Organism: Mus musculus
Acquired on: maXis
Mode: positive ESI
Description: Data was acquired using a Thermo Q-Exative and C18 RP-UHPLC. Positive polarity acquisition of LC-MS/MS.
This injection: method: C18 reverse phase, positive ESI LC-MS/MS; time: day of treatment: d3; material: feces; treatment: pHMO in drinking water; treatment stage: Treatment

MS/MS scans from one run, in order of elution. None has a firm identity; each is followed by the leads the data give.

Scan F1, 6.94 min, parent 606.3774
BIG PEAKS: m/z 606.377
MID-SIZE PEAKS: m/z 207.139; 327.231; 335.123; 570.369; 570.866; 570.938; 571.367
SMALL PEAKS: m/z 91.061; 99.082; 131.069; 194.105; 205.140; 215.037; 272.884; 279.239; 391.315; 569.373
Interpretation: Low-mass fragments fit 99.082 C6H11O+. No confident formula. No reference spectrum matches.

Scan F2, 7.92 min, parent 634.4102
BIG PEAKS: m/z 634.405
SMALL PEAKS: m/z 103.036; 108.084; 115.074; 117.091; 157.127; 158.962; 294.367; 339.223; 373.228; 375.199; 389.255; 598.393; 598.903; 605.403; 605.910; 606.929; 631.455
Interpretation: Mass differences fit 2 H2O to 598.393. No confident formula. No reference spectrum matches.

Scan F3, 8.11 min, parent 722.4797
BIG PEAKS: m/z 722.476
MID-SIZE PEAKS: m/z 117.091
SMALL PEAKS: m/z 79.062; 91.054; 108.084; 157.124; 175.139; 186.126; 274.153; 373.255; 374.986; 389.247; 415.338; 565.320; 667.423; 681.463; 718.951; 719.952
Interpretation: Low-mass fragments fit 157.124 C9H17O2+. No confident formula. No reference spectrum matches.

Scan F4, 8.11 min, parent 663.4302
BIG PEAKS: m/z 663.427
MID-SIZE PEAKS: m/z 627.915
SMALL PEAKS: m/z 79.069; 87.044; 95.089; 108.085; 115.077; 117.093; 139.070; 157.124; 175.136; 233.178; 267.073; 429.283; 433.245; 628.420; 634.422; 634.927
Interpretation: Low-mass fragments fit 157.124 C9H17O2+, 117.093 C6H13O2+, 115.077 C6H11O2+, 87.044 C4H7O2+. No confident formula. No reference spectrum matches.

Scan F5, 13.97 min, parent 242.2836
BIG PEAKS: m/z 142.160 [C9H20N+]; 242.284 [C16H36N+ (precursor)]
MID-SIZE PEAKS: m/z 100.112 [C6H14N+]; 130.159 [C8H20N+]; 184.204; 186.220
SMALL PEAKS: m/z 96.078; 105.145; 107.964; 116.982; 128.142; 133.982; 143.158; 158.963; 178.110; 185.209; 187.225; 198.228
Interpretation: Composition C16H36N+; not identified further. Likely class: Organonitrogen compounds. A better scan would help confirm this. (p = 0.98)
